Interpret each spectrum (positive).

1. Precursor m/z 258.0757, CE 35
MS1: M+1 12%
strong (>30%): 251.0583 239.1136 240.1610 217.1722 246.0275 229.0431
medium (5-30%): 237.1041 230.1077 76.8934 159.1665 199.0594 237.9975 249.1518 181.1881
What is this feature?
Tentative composition C14H12NO4+. Another ion of the same compound would help confirm this. Some main peaks are unassigned, so the spectrum may be mixed. It comes off at 71.4 min.

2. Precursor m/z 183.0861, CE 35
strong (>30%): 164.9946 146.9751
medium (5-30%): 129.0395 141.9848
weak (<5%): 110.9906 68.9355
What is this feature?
Tentative composition C6H15O6+. This scan alone may not settle the call. Some main peaks are unassigned, so the spectrum may be mixed. It comes off at 70.6 min.

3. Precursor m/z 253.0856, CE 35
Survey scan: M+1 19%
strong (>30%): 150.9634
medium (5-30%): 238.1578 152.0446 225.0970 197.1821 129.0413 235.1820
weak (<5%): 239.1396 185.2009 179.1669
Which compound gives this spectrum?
Tentative composition C16H13O3+. This scan alone may not settle the call. It comes off at 74.5 min.

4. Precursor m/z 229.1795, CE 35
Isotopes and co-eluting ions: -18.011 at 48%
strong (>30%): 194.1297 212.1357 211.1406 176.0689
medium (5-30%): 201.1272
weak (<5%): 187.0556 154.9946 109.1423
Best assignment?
Tentative composition C13H25O3+. Some main peaks are unassigned, so the spectrum may be mixed. It comes off at 70.4 min.

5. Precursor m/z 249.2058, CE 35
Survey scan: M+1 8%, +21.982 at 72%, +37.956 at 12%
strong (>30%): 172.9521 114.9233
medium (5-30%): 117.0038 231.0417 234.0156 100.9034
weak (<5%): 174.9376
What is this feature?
Likely inorganic or metal-containing ion. This scan alone may not settle the call. It comes off at 72.6 min.

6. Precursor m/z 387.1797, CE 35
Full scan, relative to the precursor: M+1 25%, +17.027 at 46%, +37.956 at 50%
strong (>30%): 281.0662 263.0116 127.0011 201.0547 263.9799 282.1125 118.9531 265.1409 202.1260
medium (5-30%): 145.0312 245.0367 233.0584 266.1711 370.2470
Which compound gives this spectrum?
Tentative composition C22H27O6+. Some main peaks are unassigned, so the spectrum may be mixed. It comes off at 72.4 min.

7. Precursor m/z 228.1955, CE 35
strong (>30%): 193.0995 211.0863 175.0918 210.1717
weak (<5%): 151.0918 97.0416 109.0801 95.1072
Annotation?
Tentative composition C13H26NO2+. Some main peaks are unassigned, so the spectrum may be mixed. It comes off at 70.0 min.

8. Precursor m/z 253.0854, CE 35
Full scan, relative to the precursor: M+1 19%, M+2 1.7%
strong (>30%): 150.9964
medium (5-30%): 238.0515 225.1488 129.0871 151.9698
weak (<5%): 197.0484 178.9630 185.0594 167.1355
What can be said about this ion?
Candidate ion formulas, none certain: C8H17N2O5S+ (40% of fragment height). It comes off at 73.3 min.

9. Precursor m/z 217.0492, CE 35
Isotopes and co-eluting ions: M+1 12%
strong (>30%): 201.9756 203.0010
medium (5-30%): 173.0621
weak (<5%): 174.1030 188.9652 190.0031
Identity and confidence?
Tentative composition C12H9O4+. This scan alone may not settle the call. Some main peaks are unassigned, so the spectrum may be mixed. It comes off at 71.3 min.

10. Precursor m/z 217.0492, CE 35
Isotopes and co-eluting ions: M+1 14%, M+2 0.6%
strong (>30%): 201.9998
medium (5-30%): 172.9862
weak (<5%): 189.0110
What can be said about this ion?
Tentative composition C12H9O4+. This scan alone may not settle the call. Some main peaks are unassigned, so the spectrum may be mixed. It comes off at 71.6 min.

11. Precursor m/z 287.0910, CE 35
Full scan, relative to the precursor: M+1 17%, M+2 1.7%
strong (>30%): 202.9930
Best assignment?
Tentative composition C16H15O5+. This scan alone may not settle the call. Some main peaks are unassigned, so the spectrum may be mixed. It comes off at 75.5 min.

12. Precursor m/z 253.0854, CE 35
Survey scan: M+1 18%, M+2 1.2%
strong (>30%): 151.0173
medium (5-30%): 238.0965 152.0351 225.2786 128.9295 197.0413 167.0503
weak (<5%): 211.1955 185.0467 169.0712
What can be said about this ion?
Candidate ion formulas, none certain: C16H13O3+ (28% of fragment height). It comes off at 73.5 min.

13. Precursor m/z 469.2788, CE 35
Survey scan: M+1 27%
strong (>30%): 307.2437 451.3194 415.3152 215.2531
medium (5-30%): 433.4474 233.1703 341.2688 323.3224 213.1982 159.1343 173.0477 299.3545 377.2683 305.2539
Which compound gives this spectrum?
Tentative composition C25H41O8+. Some main peaks are unassigned, so the spectrum may be mixed. It comes off at 72.8 min.

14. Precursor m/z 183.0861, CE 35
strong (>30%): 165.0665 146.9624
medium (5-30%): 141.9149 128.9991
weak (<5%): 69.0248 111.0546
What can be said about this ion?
Tentative composition C6H15O6+. Some main peaks are unassigned, so the spectrum may be mixed. It comes off at 70.5 min.

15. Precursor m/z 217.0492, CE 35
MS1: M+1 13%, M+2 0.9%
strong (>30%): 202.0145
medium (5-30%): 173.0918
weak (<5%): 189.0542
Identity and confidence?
Tentative composition C12H9O4+. This scan alone may not settle the call. Some main peaks are unassigned, so the spectrum may be mixed. It comes off at 71.6 min.

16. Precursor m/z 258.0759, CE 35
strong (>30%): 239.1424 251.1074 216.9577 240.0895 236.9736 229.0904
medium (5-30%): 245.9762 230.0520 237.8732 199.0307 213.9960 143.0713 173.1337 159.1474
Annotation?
Tentative composition C14H12NO4+. Another ion of the same compound would help confirm this. Some main peaks are unassigned, so the spectrum may be mixed. The spectrum may be mixed. It comes off at 71.3 min.

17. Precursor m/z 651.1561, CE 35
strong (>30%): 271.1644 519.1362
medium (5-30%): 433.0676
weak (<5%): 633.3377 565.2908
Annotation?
Composition C29H31O17+; not identified further. This scan alone may not settle the call. Some main peaks are unassigned, so the spectrum may be mixed. It comes off at 71.0 min.

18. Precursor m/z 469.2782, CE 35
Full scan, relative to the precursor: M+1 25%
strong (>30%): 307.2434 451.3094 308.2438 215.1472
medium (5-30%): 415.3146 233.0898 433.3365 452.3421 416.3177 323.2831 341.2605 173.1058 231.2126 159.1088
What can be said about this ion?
Unassigned. It comes off at 73.0 min.

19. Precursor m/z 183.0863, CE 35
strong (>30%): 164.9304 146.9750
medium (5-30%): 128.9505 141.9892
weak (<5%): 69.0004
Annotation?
Tentative composition C6H15O6+. Some main peaks are unassigned, so the spectrum may be mixed. It comes off at 74.1 min.

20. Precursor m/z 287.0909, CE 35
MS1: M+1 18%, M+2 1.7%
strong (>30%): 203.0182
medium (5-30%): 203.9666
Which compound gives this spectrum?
Tentative composition C16H15O5+. This scan alone may not settle the call. Some main peaks are unassigned, so the spectrum may be mixed. It comes off at 75.1 min.

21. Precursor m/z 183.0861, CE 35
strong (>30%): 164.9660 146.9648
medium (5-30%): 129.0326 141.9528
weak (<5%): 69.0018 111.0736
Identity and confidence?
Tentative composition C6H15O6+. Some main peaks are unassigned, so the spectrum may be mixed. It comes off at 70.1 min.

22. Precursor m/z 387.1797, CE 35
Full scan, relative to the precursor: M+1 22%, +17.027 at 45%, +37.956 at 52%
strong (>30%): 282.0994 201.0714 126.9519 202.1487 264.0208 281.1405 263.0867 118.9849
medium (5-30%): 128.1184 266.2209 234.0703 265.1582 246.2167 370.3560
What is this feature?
Fragments with one fitting formula: 128.1184 C6H14N3+. It comes off at 72.4 min.

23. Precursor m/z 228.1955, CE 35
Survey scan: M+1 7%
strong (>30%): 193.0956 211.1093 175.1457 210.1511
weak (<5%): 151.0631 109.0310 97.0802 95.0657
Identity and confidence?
Tentative composition C13H26NO2+. This scan alone may not settle the call. Some main peaks are unassigned, so the spectrum may be mixed. It comes off at 70.0 min.

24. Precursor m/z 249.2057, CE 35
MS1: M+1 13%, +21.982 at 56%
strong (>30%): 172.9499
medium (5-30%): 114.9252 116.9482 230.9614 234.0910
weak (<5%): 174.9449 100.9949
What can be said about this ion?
Likely inorganic or metal-containing ion. This scan alone may not settle the call. It comes off at 72.5 min.

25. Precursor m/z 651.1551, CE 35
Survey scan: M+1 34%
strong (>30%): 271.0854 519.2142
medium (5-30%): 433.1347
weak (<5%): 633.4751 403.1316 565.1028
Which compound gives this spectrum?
Candidate ion formulas, none certain: C40H28FN2O2S2+ (84% of fragment height). It comes off at 72.1 min.

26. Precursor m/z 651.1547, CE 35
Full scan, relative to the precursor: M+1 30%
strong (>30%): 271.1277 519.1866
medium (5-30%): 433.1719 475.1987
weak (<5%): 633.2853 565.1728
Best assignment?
Candidate ion formulas, none certain: C37H26F3N2O4S+ (74% of fragment height). It comes off at 74.6 min.

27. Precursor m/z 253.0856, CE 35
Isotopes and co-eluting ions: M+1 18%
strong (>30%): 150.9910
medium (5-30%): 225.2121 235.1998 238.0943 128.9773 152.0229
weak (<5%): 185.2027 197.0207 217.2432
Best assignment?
Tentative composition C16H13O3+. This scan alone may not settle the call. Some main peaks are unassigned, so the spectrum may be mixed. It comes off at 74.4 min.

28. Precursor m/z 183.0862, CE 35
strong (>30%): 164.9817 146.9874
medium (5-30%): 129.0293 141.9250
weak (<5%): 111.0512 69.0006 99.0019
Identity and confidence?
Likely inorganic or metal-containing ion. This scan alone may not settle the call. It comes off at 73.6 min.

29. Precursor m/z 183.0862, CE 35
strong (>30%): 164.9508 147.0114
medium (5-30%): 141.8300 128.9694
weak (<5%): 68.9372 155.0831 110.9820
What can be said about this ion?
Tentative composition C6H15O6+. Some main peaks are unassigned, so the spectrum may be mixed. It comes off at 73.5 min.

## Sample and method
Listed for the study as a whole: Petroselinum crispum, blank sample
Acquired on: LTQ-FT (Thermo Fisher Scientific)
Run details: treatment: cultivation shelf grown, 15N labeled; tissue: shoot; cultivar: Paramount; organism: Petroselinum crispum
Study: LC-MS analysis of parsley
